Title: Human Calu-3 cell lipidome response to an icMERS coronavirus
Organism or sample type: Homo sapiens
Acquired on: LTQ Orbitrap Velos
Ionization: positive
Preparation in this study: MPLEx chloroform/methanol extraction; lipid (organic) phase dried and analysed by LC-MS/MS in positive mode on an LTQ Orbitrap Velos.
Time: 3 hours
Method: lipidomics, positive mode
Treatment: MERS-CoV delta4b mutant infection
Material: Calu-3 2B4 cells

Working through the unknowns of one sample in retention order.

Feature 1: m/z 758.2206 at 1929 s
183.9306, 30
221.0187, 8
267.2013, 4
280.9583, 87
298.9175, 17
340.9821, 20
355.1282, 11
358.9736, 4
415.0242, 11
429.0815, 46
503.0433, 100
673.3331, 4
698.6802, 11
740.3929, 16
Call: Reads as siloxane background ion. A better scan would help confirm this.

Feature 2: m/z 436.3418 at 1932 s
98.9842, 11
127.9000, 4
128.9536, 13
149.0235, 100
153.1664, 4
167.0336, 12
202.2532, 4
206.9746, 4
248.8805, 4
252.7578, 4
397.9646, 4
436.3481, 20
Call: Ion formula probably C26H46NO4+. Class: Benzene and substituted derivatives.
Peak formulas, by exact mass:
- 167.0336: C8H7O4+
- 149.0235: C8H5O3+
Chance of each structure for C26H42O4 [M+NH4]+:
- 0.16 Dinonyl phthalate, CCCCCCCCCOC(=O)c1ccccc1C(=O)OCCCCCCCCC
- 0.08 2-octadecoxycarbonylbenzoic acid, CCCCCCCCCCCCCCCCCCOC(=O)c1ccccc1C(=O)O
- 0.05 2-(16-methylheptadecan-7-yloxycarbonyl)benzoic acid, CCCCCCC(CCCCCCCCC(C)C)OC(=O)c1ccccc1C(=O)O
- 0.04 Octyl decyl phthalate, CCCCCCCCCCOC(=O)c1ccccc1C(=O)OCCCCCCCC
- 0.04 2-(2-methylheptadecan-4-yloxycarbonyl)benzoic acid, CCCCCCCCCCCCCC(CC(C)C)OC(=O)c1ccccc1C(=O)O
- 0.63 not listed

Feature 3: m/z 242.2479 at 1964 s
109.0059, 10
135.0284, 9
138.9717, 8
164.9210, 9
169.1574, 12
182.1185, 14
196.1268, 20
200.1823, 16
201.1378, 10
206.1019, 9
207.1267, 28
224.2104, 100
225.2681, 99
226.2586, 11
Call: Ion formula probably C15H32NO+. A better scan would help confirm this.

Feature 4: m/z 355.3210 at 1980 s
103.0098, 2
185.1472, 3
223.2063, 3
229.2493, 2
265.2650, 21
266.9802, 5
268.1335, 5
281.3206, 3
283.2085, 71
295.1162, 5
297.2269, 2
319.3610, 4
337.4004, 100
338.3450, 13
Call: Ion formula C22H43O3+; adduct and structure open. A better scan would help confirm this. Some main peaks are unassigned, so the spectrum may be mixed.

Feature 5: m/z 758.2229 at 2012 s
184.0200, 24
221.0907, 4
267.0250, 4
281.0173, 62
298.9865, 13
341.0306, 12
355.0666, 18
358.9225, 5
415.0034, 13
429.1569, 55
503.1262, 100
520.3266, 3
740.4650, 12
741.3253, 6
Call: Reads as siloxane background ion. A better scan would help confirm this.

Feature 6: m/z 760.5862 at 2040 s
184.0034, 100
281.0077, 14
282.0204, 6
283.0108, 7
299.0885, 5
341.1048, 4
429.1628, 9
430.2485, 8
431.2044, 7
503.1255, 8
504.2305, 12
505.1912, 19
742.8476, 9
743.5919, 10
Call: Ion formula probably C42H83NO8P+.

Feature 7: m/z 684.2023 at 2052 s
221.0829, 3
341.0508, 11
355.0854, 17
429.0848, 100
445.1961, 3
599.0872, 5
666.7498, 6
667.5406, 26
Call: Reads as siloxane background ion. A better scan would help confirm this.

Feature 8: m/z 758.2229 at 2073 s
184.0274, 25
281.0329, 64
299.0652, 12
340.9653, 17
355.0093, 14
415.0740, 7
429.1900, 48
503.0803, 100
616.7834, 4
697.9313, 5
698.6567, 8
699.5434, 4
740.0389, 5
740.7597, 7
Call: Reads as siloxane background ion. A better scan would help confirm this.

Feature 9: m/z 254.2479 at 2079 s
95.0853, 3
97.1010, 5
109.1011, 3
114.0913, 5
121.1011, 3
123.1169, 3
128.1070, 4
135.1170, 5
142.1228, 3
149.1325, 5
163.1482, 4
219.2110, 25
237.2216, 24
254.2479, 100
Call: A weak lead: FA 16:1 amide, C16H31NO, [M+H]+.
Peak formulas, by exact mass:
- 254.2479: C16H32NO+ precursor
- 237.2216: C16H29O+ (loss of NH3)
- 219.2110: C16H27+ (loss of H2O + NH3)
- 142.1228: C8H16NO+ (loss of C8H16)
- 135.1170: C10H15+ (loss of C6H17NO)
- 128.1070: C7H14NO+ (loss of C9H18)
- 123.1169: C9H15+ (loss of C7H17NO)
- 121.1011: C9H13+ (loss of C7H19NO)
- 114.0913: C6H12NO+ (loss of C10H20)
- 109.1011: C8H13+ (loss of C8H19NO)
- 97.1010: C7H13+ (loss of C9H19NO)
- 95.0853: C7H11+ (loss of C9H21NO)

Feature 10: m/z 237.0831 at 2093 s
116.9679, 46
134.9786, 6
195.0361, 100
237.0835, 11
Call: Likely calcium adduct ion: CaC8H21O3S+.

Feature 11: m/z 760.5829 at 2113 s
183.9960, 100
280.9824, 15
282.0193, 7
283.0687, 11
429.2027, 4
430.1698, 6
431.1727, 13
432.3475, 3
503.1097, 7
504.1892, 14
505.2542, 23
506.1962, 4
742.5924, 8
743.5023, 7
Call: Ion formula probably C42H83NO8P+. A better scan would help confirm this.

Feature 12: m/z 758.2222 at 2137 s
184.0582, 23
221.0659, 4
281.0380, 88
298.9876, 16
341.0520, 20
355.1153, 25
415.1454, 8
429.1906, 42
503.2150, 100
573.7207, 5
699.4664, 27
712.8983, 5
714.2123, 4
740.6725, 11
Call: Reads as siloxane background ion. A better scan would help confirm this.

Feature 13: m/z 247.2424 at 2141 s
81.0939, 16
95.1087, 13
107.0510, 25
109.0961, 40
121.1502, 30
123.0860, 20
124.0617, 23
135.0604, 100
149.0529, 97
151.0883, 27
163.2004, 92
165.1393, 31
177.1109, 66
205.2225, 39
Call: Ion formula C18H31+; adduct and structure open. A better scan would help confirm this. Some main peaks are unassigned, so the spectrum may be mixed.

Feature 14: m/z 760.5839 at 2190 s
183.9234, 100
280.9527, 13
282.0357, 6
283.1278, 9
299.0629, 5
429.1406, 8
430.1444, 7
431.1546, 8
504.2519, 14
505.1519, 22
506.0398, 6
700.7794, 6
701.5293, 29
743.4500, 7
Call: Ion formula probably C42H83NO8P+. Some main peaks are unassigned, so the spectrum may be mixed.

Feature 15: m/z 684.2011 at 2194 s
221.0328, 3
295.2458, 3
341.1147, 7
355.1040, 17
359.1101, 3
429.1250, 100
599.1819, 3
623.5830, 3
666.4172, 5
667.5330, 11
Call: Reads as siloxane background ion. A better scan would help confirm this.

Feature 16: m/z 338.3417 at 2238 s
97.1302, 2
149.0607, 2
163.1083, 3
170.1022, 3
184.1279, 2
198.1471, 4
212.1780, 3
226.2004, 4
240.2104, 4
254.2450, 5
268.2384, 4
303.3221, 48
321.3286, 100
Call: Ion formula C22H44NO+; adduct and structure open. A better scan would help confirm this. Some main peaks are unassigned, so the spectrum may be mixed.

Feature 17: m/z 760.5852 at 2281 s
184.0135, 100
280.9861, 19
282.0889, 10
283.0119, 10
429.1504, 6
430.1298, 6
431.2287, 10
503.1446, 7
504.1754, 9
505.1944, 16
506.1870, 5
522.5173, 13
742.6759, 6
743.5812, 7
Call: A weak lead: PC 34:1, C42H82NO8P, [M+H]+.
Peak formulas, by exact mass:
- 282.0889: C13H17NO4P+

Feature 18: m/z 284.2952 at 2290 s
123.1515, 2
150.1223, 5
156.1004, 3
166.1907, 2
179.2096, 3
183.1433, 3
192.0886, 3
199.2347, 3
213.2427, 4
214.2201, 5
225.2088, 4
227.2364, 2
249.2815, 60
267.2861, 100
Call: Ion formula probably C18H38NO+. A better scan would help confirm this.

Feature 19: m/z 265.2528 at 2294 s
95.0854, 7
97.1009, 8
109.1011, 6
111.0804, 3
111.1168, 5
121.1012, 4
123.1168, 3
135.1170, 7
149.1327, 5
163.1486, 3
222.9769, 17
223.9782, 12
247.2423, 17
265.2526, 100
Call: Ion formula C18H33O+; adduct and structure open.
Peak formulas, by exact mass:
- 265.2526: C18H33O+ precursor
- 247.2423: C18H31+ (loss of H2O)
- 163.1486: C12H19+ (loss of C6H14O)
- 149.1327: C11H17+ (loss of C7H16O)
- 135.1170: C10H15+ (loss of C8H18O)
- 123.1168: C9H15+ (loss of C9H18O)
- 121.1012: C9H13+ (loss of C9H20O)
- 111.1168: C8H15+ (loss of C10H18O)
- 111.0804: C7H11O+ (loss of C11H22)
- 109.1011: C8H13+ (loss of C10H20O)
- 97.1009: C7H13+ (loss of C11H20O)
- 95.0854: C7H11+ (loss of C11H22O)

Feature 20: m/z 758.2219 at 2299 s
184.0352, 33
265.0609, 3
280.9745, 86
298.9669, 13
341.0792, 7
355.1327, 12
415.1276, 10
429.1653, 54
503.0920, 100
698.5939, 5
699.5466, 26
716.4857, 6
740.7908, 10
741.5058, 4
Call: Reads as siloxane background ion. A better scan would help confirm this.

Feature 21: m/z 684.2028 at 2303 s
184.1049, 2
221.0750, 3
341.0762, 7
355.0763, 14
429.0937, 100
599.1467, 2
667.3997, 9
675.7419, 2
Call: Reads as siloxane background ion. A better scan would help confirm this.

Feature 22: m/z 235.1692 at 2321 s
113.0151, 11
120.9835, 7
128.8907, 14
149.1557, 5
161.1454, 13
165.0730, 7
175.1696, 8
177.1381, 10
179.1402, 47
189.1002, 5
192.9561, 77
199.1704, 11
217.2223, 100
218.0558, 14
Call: Ion formula probably C15H23O2+. A better scan would help confirm this. Some main peaks are unassigned, so the spectrum may be mixed.

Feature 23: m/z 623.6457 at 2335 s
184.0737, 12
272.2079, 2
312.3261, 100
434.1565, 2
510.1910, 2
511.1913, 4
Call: Ion formula probably C40H83N2O2+.
Peak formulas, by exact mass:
- 312.3261: C20H42NO+

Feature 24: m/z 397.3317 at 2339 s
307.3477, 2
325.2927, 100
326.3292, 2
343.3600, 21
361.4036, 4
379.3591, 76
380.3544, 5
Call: Ion formula C24H45O4+; adduct and structure open. A better scan would help confirm this. Some main peaks are unassigned, so the spectrum may be mixed.

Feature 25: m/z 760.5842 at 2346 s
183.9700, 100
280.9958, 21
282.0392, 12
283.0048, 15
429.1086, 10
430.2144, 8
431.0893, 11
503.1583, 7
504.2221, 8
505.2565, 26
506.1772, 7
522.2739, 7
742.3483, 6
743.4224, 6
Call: Ion formula probably C42H83NO8P+. A better scan would help confirm this. Some main peaks are unassigned, so the spectrum may be mixed.

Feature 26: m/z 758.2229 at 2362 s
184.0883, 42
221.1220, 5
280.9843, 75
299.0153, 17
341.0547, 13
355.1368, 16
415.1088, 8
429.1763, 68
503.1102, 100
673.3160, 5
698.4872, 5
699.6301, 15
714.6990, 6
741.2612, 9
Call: Reads as siloxane background ion. A better scan would help confirm this.

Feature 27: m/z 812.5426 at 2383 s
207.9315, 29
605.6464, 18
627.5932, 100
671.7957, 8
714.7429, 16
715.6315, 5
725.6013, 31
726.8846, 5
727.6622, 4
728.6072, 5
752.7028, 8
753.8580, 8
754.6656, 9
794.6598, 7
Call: Ion formula probably C44H79NO10P+.

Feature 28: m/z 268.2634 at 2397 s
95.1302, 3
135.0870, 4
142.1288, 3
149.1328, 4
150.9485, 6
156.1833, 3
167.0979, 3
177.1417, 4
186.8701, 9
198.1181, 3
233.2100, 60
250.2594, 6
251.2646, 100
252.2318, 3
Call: Ion formula C17H34NO+; adduct and structure open. A better scan would help confirm this. Some main peaks are unassigned, so the spectrum may be mixed.

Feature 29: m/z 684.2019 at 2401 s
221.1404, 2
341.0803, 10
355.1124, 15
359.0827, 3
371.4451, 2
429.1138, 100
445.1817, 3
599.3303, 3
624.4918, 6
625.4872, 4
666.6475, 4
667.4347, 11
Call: Reads as siloxane background ion. A better scan would help confirm this.
